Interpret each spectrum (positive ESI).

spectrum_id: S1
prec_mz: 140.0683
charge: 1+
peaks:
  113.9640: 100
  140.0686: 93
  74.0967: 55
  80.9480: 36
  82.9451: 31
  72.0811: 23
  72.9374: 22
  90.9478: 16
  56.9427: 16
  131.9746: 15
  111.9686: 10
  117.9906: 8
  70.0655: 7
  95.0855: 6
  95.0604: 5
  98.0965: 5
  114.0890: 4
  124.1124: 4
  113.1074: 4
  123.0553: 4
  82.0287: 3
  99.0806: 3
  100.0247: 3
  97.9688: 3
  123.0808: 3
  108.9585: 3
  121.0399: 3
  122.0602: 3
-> Reads as inorganic or metal-containing ion. This scan alone may not settle the call. Confidence 0.78. Eluted at 0.4 min.

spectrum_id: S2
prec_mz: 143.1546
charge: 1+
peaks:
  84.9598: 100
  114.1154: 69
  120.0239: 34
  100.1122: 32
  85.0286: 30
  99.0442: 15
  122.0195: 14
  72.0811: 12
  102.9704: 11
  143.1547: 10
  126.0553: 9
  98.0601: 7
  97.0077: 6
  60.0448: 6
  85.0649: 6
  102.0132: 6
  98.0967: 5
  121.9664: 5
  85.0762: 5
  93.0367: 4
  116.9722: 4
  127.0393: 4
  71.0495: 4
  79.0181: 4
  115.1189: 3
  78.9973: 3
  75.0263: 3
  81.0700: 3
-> C8H19N2+; most likely C8H18N2 as [M+H]+. No structure assigned. Some main peaks are unassigned, so the spectrum may be mixed. Eluted at 1.0 min.

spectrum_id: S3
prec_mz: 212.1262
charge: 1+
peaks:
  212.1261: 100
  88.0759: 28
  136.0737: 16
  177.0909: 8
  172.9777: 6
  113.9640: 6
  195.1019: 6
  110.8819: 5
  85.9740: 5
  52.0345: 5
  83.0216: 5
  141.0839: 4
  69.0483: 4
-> Best ion formula, uncertain: C9H19NNaO3+. This ion alone may not settle the call. Eluted at 1.4 min.

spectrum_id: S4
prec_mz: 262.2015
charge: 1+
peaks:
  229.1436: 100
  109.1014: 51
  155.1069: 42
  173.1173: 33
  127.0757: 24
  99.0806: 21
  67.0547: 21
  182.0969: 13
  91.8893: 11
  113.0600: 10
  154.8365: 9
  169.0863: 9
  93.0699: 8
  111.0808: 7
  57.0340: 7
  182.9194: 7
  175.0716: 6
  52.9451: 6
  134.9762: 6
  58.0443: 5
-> Ion formula C13H28NO4+; adduct and structure open. This ion alone may not settle the call. Some main peaks are unassigned, so the spectrum may be mixed. Eluted at 3.0 min.

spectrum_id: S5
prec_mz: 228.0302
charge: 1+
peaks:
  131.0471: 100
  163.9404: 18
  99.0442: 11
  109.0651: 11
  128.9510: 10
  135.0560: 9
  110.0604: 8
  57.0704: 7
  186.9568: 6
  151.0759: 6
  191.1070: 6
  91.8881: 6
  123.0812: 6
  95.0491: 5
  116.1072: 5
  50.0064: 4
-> Candidate ion formulas, none certain: C7H11NNaO4S+ (52% of fragment height). Eluted at 2.2 min.

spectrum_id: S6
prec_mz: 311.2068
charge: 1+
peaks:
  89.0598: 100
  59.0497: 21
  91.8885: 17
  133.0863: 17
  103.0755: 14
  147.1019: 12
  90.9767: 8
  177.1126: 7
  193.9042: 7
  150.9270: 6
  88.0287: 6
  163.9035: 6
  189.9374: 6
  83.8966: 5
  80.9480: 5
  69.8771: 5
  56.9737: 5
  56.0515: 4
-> C14H31O7+; most likely C14H30O7 as [M+H]+. No structure assigned. This scan alone may not settle the call. Confidence 0.92. Eluted at 2.5 min.
Fragment ions: m/z 177.1126 C8H17O4+ | m/z 147.1019 C7H15O3+ | m/z 133.0863 C6H13O3+ | m/z 103.0755 C5H11O2+ | m/z 89.0598 C4H9O2+ | m/z 59.0497 C3H7O+
Candidates for C14H30O7 [M+H]+, with the chance of each: COCCOCCOCCOCCOCCOCCOC: 9% | CC(O)COC(C)COCCOCCOCCOCCO (in silico): 3% | not listed: 88%

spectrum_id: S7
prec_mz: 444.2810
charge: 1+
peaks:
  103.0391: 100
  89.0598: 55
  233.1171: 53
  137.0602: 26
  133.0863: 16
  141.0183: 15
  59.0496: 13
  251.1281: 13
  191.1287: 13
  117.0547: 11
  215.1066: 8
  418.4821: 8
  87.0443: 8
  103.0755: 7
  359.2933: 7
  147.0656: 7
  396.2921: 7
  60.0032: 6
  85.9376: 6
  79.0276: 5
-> C19H42NO10+; most likely C19H38O10 as [M+NH4]+. No structure assigned. This scan alone may not settle the call. Confidence 0.92. Eluted at 3.0 min.
Fragment ions: m/z 233.1171 C14H17O3+ | m/z 215.1066 C14H15O2+ | m/z 191.1287 C9H19O4+ | m/z 147.0656 C6H11O4+ | m/z 141.0183 C6H5O4+ | m/z 137.0602 C8H9O2+ | m/z 133.0863 C6H13O3+ | m/z 117.0547 C5H9O3+ | m/z 103.0755 C5H11O2+ | m/z 103.0391 C4H7O3+ | m/z 89.0598 C4H9O2+ | m/z 87.0443 C4H7O2+ | m/z 59.0496 C3H7O+
Candidates for C19H38O10 [M+NH4]+, with the chance of each: CCOC(=O)COCCOCCOCCOCCOCCOCCOCCOC: 24% | CCOCCOCCOCCOCCOCCOCCOCCOCC(=O)OC: 4% | not listed: 72%

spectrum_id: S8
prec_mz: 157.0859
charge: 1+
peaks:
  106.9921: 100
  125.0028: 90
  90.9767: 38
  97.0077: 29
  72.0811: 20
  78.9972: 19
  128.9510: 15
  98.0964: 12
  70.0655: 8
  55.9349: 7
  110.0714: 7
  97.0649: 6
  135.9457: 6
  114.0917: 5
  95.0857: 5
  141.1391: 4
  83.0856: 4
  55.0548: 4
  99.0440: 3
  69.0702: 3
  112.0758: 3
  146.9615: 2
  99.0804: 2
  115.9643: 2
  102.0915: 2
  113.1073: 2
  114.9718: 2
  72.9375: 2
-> Best ion formula, uncertain: C8H13O3+. The call may need more than this one scan. Some main peaks are unassigned, so the spectrum may be mixed. Eluted at 3.6 min.

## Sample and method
Organism or sample type: Homo sapiens
Acquired on: Q Exactive
Study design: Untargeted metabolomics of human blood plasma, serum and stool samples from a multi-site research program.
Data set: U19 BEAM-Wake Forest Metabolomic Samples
Tags: Serum, Plasma, Fecal
